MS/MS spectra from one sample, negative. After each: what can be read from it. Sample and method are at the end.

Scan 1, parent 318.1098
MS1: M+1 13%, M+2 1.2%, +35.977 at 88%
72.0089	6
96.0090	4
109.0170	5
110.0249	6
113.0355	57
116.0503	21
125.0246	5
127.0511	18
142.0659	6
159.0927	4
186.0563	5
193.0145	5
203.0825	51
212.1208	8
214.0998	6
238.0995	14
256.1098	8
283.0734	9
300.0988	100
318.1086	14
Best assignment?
Likely aspartyltryptophan, NC(CC(=O)O)C(=O)NC(Cc1c[nH]c2ccccc12)C(=O)O or a close isomer (C15H17N3O5, [M-H]-). Elutes at 331 s. Energy setting: 30.
Fragment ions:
- m/z 72.0089 C2H2NO2-
- m/z 96.0090 C4H2NO2-
- m/z 110.0249 C5H4NO2-
- m/z 113.0355 C4H5N2O2-
- m/z 116.0503 C8H6N-
- m/z 125.0246 C6H5O3-
- m/z 127.0511 C5H7N2O2-
- m/z 142.0659 C10H8N-
- m/z 159.0927 C10H11N2-
- m/z 186.0563 C11H8NO2-
- m/z 193.0145 C9H5O5-
- m/z 203.0825 C11H11N2O2-
- m/z 256.1098 C14H14N3O2-
- m/z 300.0988 C15H14N3O4-
- m/z 318.1086 precursor
Chance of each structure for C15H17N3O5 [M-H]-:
- 0.71 aspartyltryptophan, NC(CC(=O)O)C(=O)NC(Cc1c[nH]c2ccccc12)C(=O)O
- 0.29 not listed

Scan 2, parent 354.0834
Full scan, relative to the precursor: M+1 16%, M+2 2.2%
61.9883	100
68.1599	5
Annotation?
Composition C15H16NO9-; not identified further. Likely class: Carboxylic acids and derivatives. Another ion of the same compound would help confirm this. Elutes at 332 s. Energy setting: 30.

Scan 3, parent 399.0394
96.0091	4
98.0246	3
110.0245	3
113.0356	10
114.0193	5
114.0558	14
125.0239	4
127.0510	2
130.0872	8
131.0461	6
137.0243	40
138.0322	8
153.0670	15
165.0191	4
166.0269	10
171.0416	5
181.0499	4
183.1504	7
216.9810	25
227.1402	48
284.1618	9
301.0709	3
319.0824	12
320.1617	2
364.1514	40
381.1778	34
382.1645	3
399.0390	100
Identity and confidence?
No confident match or formula. The spectrum may be mixed. Elutes at 332 s. Energy setting: 30.

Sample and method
Mass spectrometer: Thermo Scientific Q Exactive Plus
